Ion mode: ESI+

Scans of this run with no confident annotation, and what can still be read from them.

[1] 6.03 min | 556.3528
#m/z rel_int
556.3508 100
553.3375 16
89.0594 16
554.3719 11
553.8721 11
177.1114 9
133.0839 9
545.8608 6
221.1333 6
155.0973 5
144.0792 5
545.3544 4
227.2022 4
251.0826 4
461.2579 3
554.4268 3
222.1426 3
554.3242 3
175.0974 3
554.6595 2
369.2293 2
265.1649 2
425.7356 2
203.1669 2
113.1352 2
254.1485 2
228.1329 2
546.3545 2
Fragments with one fitting formula: 89.0594 C4H9O2+.

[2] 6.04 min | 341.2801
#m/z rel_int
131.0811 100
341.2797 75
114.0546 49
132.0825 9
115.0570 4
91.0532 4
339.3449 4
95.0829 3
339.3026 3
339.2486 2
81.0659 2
C19H37N2O3+; most likely C19H36N2O3 as [M+H]+. No structure assigned. This scan alone may not settle the call. (p = 0.75).
Assigned peaks: 341.2797 = precursor; 131.0811 = C5H11N2O2+; 114.0546 = C5H8NO2+

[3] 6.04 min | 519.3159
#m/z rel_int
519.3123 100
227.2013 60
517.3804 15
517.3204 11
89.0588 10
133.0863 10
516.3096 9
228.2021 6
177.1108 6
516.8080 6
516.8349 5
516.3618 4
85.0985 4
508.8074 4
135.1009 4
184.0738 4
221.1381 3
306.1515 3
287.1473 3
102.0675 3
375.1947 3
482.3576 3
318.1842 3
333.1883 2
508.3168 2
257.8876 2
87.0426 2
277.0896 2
Fragments with one fitting formula: 135.1009 C6H15O3+, 133.0863 C6H13O3+.

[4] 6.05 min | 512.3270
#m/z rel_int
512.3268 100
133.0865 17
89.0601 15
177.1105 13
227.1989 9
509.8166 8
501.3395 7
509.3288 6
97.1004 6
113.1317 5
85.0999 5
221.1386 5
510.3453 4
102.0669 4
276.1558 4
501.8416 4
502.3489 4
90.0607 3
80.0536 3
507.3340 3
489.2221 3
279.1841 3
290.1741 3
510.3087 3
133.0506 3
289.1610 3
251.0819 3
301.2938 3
Fragments with one fitting formula: 133.0865 C6H13O3+, 133.0506 C6H5N4+, 113.1317 C8H17+, 97.1004 C7H13+, 89.0601 C4H9O2+.

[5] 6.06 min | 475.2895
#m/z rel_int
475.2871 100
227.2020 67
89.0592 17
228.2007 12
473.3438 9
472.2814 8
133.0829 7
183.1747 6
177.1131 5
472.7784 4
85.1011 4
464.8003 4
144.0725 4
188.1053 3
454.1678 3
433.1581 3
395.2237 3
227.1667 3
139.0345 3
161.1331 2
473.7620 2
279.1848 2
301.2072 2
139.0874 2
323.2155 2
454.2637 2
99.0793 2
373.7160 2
Fragments with one fitting formula: 89.0592 C4H9O2+, 85.1011 C6H13+.

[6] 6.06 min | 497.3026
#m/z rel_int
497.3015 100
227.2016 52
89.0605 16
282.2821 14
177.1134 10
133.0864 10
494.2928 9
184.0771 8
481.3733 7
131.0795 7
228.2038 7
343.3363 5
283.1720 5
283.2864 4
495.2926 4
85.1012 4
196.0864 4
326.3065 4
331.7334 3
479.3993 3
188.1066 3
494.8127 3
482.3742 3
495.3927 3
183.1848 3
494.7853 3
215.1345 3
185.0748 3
Fragments with one fitting formula: 133.0864 C6H13O3+, 85.1012 C6H13+.

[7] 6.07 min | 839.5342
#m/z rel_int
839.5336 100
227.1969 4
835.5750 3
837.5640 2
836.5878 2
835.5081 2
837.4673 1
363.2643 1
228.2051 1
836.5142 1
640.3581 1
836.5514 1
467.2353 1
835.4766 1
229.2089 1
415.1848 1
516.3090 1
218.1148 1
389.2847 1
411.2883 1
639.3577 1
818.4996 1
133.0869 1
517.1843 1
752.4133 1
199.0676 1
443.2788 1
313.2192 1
Tentative composition C40H80NaO16+. This ion alone may not settle the call.

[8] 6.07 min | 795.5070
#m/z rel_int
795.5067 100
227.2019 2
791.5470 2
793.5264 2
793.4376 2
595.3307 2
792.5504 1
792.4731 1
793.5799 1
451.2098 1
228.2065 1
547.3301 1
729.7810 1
The ion is C38H76NaO15+. This ion alone may not settle the call.

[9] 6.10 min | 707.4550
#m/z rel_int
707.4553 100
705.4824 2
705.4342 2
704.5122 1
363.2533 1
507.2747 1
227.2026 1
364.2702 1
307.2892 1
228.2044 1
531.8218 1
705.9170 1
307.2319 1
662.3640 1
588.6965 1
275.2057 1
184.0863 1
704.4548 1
Tentative composition C34H68NaO13+. This scan alone may not settle the call.

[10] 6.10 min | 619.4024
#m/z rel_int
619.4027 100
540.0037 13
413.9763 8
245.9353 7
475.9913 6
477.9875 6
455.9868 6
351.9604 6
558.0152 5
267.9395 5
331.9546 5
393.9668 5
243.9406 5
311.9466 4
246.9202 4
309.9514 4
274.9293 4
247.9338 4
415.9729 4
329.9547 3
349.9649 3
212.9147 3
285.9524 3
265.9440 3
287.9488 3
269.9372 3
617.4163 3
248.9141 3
Tentative composition C30H60NaO11+. This scan alone may not settle the call.

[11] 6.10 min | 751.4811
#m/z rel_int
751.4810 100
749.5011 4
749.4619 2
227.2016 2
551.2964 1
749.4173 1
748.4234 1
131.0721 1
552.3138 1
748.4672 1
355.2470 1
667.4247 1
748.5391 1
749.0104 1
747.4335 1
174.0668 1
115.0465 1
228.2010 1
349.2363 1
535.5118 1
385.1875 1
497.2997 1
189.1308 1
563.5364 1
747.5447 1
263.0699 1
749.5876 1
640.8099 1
Tentative composition C36H72NaO14+.

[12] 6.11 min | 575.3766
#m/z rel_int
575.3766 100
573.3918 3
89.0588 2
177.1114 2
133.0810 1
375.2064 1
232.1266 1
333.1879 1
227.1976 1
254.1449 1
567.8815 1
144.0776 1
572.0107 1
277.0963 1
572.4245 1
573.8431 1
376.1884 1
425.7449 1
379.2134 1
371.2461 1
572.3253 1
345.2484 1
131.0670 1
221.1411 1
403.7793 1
Tentative composition C28H56NaO10+.

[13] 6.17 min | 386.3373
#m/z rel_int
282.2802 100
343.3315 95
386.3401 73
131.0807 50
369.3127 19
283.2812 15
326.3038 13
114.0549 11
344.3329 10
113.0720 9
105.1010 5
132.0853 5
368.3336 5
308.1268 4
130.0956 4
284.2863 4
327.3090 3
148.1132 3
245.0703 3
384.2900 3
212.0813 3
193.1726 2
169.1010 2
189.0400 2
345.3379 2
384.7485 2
Mass differences fit HNCO to 343.3315. Tentative formulas, best first: C21H44N3O3+ (score 0.91, explains 51%). If right, neutral C21H43N3O3, [M+H]+. If C21H44N3O3+: peaks explained: 343.3315 C20H43N2O2+, 326.3038 C20H40NO2+, 282.2802 C18H36NO+, 131.0807 C5H11N2O2+, 114.0549 C5H8NO2+.

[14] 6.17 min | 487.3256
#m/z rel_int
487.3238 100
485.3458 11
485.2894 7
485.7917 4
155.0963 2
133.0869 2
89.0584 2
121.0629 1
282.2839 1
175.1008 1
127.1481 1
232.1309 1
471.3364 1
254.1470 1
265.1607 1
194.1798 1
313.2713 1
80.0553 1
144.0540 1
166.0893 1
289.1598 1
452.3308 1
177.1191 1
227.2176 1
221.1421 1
Tentative composition C24H48NaO8+. This ion alone may not settle the call.

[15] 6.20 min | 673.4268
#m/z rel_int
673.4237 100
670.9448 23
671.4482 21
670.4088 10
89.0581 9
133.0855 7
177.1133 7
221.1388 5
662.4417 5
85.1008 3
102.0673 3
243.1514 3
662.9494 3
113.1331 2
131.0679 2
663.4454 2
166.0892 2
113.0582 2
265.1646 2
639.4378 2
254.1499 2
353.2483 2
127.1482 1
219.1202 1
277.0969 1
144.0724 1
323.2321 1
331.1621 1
Fragments with one fitting formula: 127.1482 C9H19+, 113.1331 C8H17+, 85.1008 C6H13+.

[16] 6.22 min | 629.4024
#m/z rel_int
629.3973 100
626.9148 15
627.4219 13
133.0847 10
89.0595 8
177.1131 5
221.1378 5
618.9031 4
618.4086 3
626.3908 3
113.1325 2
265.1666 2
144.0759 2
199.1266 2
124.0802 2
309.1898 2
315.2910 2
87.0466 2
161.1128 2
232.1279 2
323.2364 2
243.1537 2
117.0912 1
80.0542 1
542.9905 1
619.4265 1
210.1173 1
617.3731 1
Fragments with one fitting formula: 117.0912 C6H13O2+, 113.1325 C8H17+, 89.0595 C4H9O2+.

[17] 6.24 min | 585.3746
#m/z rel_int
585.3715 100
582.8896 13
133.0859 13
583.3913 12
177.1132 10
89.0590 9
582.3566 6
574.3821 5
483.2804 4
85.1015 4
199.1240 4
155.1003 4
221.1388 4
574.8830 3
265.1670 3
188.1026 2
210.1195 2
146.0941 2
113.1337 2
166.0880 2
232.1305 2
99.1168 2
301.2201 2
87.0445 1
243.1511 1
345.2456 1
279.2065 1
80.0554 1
Fragments with one fitting formula: 133.0859 C6H13O3+, 99.1168 C7H15+, 89.0590 C4H9O2+, 87.0445 C4H7O2+, 85.1015 C6H13+.

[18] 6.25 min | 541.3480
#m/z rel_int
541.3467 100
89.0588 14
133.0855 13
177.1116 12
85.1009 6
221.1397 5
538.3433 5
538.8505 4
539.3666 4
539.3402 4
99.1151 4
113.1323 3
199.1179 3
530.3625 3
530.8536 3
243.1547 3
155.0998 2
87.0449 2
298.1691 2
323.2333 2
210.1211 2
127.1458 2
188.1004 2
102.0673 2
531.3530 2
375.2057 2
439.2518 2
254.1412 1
Fragments with one fitting formula: 113.1323 C8H17+, 85.1009 C6H13+.

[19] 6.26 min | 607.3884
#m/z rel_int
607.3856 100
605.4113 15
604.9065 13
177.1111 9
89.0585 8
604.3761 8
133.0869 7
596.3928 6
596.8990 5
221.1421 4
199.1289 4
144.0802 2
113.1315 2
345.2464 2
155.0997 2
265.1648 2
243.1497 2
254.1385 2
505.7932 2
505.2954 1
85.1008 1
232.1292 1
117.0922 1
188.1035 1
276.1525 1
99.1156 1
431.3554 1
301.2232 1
Fragments with one fitting formula: 144.0802 C10H10N+, 85.1008 C6H13+.
